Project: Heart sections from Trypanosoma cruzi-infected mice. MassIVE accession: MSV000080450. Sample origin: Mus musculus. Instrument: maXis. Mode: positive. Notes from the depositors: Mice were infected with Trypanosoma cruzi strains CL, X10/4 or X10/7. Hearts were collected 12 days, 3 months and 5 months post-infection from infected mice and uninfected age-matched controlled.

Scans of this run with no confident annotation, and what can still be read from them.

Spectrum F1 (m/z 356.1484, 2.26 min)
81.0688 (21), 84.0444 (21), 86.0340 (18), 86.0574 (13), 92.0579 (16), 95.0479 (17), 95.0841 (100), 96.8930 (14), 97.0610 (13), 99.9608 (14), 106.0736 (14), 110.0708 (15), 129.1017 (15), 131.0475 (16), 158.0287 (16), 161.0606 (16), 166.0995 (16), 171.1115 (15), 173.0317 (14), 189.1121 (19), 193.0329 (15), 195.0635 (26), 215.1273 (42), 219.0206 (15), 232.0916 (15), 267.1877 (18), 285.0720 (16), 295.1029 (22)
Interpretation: Losses from the precursor: C2H8NO4P to 215.1273. By mass alone: 84.0444 C4H6NO+, 81.0688 C6H9+.

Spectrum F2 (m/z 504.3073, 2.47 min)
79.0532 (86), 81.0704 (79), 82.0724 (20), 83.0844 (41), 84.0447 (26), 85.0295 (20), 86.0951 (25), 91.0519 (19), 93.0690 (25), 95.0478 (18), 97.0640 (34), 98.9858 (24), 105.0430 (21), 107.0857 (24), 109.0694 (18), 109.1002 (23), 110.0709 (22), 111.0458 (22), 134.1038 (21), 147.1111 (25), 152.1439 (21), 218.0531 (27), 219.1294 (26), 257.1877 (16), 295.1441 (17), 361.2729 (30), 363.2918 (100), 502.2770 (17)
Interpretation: Best ion formula, uncertain: C25H47NO7P+. Confidence 0.58.
Peak assignments: 79.0532 C6H7+; 81.0704 C6H9+; 83.0844 C6H11+; 84.0447 C4H6NO+; 86.0951 C5H12N+; 93.0690 C7H9+; 95.0478 C6H7O+; 97.0640 C6H9O+; 107.0857 C8H11+; 109.1002 C8H13+; 257.1877 C18H25O+; 361.2729 C23H37O3+

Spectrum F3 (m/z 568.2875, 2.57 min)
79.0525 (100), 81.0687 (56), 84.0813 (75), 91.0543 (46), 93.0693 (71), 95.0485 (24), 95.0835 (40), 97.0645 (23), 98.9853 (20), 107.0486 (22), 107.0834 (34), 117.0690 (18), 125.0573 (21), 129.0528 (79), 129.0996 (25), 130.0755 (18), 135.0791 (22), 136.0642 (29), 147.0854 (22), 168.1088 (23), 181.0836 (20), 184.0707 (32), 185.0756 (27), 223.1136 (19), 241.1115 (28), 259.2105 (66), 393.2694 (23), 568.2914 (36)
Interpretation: By mass alone: 117.0690 C9H9+, 93.0693 C7H9+, 91.0543 C7H7+, 84.0813 C5H10N+.

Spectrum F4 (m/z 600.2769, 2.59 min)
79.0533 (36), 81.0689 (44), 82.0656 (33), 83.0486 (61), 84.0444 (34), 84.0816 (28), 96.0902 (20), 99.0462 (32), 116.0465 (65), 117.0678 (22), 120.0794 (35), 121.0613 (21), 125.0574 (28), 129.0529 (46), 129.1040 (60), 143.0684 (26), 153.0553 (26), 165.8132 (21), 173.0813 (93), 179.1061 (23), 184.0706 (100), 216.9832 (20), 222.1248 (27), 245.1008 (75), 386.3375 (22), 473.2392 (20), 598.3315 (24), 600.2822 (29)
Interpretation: By mass alone: 84.0444 C4H6NO+, 82.0656 C5H8N+, 81.0689 C6H9+, 79.0533 C6H7+.

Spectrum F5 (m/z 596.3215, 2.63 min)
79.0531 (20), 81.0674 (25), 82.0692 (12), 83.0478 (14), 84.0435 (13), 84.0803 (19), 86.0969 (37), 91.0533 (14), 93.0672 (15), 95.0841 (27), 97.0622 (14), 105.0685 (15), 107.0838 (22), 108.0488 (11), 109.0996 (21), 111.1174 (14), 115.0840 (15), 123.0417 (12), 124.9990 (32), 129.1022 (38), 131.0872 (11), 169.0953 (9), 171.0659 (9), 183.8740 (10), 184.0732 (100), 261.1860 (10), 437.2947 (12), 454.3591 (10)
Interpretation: By mass alone: 129.1022 C6H13N2O+, 91.0533 C7H7+, 86.0969 C5H12N+, 84.0803 C5H10N+, 84.0435 C4H6NO+.

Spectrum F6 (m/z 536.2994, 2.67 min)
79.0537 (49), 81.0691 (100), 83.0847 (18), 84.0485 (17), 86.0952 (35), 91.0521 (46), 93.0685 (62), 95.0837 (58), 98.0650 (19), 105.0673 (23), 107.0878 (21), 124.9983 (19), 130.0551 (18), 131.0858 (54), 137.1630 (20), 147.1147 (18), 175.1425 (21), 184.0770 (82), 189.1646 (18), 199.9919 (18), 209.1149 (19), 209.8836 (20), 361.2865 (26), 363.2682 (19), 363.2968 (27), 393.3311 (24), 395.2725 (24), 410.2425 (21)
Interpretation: By mass alone: 131.0858 C10H11+, 86.0952 C5H12N+, 83.0847 C6H11+, 81.0691 C6H9+, 79.0537 C6H7+. Formula candidates: C27H47NNaO6S+ 0.09.

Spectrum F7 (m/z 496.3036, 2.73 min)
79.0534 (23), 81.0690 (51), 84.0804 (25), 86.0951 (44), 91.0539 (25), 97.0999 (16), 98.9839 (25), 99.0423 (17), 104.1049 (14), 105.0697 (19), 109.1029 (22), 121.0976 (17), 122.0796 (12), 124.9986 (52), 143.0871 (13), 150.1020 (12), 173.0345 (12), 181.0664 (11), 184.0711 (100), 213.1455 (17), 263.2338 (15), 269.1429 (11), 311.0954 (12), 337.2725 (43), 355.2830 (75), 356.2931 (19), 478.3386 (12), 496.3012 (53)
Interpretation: Best ion formula, uncertain: C23H47NO8P+. Likely class: Glycerophospholipids. Confidence 0.58.
Peak assignments: 79.0534 C6H7+; 81.0690 C6H9+; 84.0804 C5H10N+; 86.0951 C5H12N+; 91.0539 C7H7+; 97.0999 C7H13+; 98.9839 H4O4P+; 99.0423 C5H7O2+; 105.0697 C8H9+; 122.0796 C4H12NO3+; 173.0345 C7H10O3P+; 213.1455 C12H21O3+; 263.2338 C18H31O+; 337.2725 C21H37O3+; 355.2830 C21H39O4+; 496.3012 precursor

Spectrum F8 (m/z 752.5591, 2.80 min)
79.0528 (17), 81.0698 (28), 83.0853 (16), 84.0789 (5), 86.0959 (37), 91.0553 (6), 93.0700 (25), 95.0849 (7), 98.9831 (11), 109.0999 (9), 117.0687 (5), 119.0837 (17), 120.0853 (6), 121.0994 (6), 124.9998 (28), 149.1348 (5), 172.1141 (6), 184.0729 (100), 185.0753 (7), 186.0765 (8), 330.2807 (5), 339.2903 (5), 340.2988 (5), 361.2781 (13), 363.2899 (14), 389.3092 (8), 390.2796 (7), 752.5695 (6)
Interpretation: Best ion formula, uncertain: C43H79NO7P+. Likely class: Glycerophospholipids. Confidence 0.88.
Peak assignments: 79.0528 C6H7+; 81.0698 C6H9+; 83.0853 C6H11+; 86.0959 C5H12N+; 93.0700 C7H9+; 95.0849 C7H11+; 98.9831 H4O4P+; 109.0999 C8H13+; 117.0687 C9H9+; 119.0837 C9H11+; 121.0994 C9H13+; 340.2988 C24H38N+

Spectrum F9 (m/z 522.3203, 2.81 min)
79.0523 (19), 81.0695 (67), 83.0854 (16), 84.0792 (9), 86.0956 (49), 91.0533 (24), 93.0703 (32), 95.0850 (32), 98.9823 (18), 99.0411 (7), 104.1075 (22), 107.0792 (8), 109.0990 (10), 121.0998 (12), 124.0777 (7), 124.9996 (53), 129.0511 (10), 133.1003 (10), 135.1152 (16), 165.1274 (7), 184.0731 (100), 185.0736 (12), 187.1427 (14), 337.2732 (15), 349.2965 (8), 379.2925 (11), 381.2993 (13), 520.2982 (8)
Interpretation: Losses from the precursor: C2H8NO4P to 381.2993. By mass alone: 165.1274 C11H17O+, 133.1003 C10H13+, 95.0850 C7H11+, 93.0703 C7H9+, 91.0533 C7H7+, 86.0956 C5H12N+, 84.0792 C5H10N+, 83.0854 C6H11+, 81.0695 C6H9+. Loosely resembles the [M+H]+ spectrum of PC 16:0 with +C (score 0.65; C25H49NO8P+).

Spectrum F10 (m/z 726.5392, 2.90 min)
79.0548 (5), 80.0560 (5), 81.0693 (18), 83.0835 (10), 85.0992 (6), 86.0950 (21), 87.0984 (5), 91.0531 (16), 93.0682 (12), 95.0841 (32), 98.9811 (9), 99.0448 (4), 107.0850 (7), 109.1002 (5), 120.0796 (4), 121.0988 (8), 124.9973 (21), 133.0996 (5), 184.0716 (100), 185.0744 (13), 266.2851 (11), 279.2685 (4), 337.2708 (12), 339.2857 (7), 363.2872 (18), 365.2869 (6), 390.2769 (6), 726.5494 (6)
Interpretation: Best ion formula, uncertain: C41H77NO7P+. This scan alone may not settle the call. Confidence 0.74.
Peak assignments: 79.0548 C6H7+; 81.0693 C6H9+; 86.0950 C5H12N+; 91.0531 C7H7+; 93.0682 C7H9+; 95.0841 C7H11+; 107.0850 C8H11+; 109.1002 C8H13+; 133.0996 C10H13+; 337.2708 C21H37O3+; 339.2857 C21H39O3+; 363.2872 C23H39O3+

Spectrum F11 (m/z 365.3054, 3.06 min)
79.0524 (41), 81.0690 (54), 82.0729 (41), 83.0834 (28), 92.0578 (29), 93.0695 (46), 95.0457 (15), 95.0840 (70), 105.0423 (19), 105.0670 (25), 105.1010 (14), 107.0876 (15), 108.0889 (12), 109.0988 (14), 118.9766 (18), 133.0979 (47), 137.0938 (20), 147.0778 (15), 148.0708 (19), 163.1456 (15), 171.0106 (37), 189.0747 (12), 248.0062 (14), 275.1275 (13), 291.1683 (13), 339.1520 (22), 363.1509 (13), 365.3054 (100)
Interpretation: The ion is C23H41O3+. Some main peaks are unassigned, so the spectrum may be mixed.

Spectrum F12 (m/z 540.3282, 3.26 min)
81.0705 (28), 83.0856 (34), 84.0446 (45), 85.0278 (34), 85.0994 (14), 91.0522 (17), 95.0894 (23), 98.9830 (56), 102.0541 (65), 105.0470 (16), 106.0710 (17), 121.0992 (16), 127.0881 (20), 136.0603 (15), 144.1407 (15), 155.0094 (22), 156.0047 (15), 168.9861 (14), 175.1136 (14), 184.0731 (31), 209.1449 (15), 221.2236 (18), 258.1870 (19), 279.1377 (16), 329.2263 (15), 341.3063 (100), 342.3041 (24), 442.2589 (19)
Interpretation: Best ion formula, uncertain: C25H51NO9P+. Confidence 0.58.
Candidates for C25H50NO9P [M+H]+, with the chance of each: CCCCCCCCCCCCCCCCCC(=O)OCC(O)COP(=O)(O)OCC(NC)C(=O)O: 0.29; CCCCCCCCCCCCCCCCCC(=O)OCC(O)COP(=O)(O)OC(C)C(N)C(=O)O: 0.18; CCCCCCCCCCCCCCCCCC(=O)OCC(O)COP(=O)(O)OCC(N)C(=O)OC: 0.06; other: 0.47
Peak assignments: 81.0705 C6H9+; 83.0856 C6H11+; 84.0446 C4H6NO+; 85.0278 C4H5O2+; 85.0994 C6H13+; 98.9830 H4O4P+; 102.0541 C4H8NO2+; 121.0992 C9H13+; 136.0603 C4H10NO4+; 155.0094 C3H8O5P+; 156.0047 C2H7NO5P+; 221.2236 C16H29+; 279.1377 C19H19O2+; 341.3063 C24H39N+•

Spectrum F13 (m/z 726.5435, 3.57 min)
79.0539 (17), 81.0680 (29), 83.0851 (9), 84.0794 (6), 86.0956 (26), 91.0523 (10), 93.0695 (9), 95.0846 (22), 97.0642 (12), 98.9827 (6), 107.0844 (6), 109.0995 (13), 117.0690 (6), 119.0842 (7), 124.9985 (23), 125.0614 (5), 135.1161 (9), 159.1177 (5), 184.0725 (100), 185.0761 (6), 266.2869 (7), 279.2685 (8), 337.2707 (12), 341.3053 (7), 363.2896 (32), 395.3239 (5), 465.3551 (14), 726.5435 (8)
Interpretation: Best ion formula, uncertain: C41H77NO7P+.
Peak assignments: 79.0539 C6H7+; 83.0851 C6H11+; 84.0794 C5H10N+; 86.0956 C5H12N+; 93.0695 C7H9+; 95.0846 C7H11+; 97.0642 C6H9O+; 98.9827 H4O4P+; 107.0844 C8H11+; 109.0995 C8H13+; 117.0690 C9H9+; 119.0842 C9H11+; 135.1161 C10H15+; 337.2707 C21H37O3+; 395.3239 C21H48O4P+; 726.5435 precursor

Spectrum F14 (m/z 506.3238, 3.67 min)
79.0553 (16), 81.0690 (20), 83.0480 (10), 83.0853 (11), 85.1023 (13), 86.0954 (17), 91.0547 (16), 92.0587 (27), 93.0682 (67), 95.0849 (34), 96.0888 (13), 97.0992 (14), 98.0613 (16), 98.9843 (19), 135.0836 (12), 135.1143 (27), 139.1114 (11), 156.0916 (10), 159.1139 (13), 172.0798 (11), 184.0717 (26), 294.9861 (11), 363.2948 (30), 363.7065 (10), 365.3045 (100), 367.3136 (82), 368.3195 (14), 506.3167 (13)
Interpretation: Best ion formula, uncertain: C25H49NO7P+. Likely class: Glycerophospholipids. Confidence 0.58.
Peak assignments: 81.0690 C6H9+; 83.0480 C5H7O+; 83.0853 C6H11+; 86.0954 C5H12N+; 91.0547 C7H7+; 93.0682 C7H9+; 95.0849 C7H11+; 98.9843 H4O4P+; 139.1114 C9H15O+; 365.3045 C23H41O3+; 506.3167 precursor

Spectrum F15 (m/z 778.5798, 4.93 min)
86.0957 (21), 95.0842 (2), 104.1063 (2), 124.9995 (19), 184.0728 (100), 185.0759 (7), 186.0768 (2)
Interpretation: Best ion formula, uncertain: C45H81NO7P+.
Peak assignments: 86.0957 C5H12N+

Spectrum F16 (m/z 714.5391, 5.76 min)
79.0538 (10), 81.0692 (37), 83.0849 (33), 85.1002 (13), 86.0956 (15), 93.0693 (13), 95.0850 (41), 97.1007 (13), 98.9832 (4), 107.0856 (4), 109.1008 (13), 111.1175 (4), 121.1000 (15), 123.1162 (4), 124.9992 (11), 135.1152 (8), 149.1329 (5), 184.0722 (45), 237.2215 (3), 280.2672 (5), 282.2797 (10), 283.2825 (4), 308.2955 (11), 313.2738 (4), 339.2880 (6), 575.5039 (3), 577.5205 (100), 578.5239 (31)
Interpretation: Best ion formula, uncertain: C40H77NO7P+. Confidence 0.84.
Peak assignments: 79.0538 C6H7+; 81.0692 C6H9+; 83.0849 C6H11+; 85.1002 C6H13+; 86.0956 C5H12N+; 93.0693 C7H9+; 95.0850 C7H11+; 97.1007 C7H13+; 98.9832 H4O4P+; 109.1008 C8H13+; 121.1000 C9H13+; 135.1152 C10H15+; 339.2880 C21H39O3+

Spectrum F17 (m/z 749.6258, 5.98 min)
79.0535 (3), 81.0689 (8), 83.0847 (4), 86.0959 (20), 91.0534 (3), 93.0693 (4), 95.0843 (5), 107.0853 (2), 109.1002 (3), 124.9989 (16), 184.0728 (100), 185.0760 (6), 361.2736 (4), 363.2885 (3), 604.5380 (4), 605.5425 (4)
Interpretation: By mass alone: 86.0959 C5H12N+, 81.0689 C6H9+.

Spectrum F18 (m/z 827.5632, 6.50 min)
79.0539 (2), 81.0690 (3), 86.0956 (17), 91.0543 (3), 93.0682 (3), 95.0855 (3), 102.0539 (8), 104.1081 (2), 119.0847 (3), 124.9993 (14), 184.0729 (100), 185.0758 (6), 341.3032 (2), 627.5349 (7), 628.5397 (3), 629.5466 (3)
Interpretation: By mass alone: 102.0539 C4H8NO2+, 86.0956 C5H12N+.

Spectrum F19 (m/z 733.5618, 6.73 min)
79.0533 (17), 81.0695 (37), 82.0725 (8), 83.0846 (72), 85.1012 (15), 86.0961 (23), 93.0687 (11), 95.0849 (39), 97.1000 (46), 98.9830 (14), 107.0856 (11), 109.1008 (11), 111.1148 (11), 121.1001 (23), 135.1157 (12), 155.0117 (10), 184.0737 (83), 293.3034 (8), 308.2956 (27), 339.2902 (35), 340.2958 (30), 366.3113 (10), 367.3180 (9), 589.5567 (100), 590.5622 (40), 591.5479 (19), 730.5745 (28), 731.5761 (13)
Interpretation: By mass alone: 135.1157 C10H15+, 121.1001 C9H13+, 111.1148 C8H15+, 109.1008 C8H13+, 107.0856 C8H11+, 97.1000 C7H13+, 95.0849 C7H11+, 93.0687 C7H9+, 86.0961 C5H12N+, 85.1012 C6H13+, 83.0846 C6H11+, 81.0695 C6H9+, 79.0533 C6H7+.
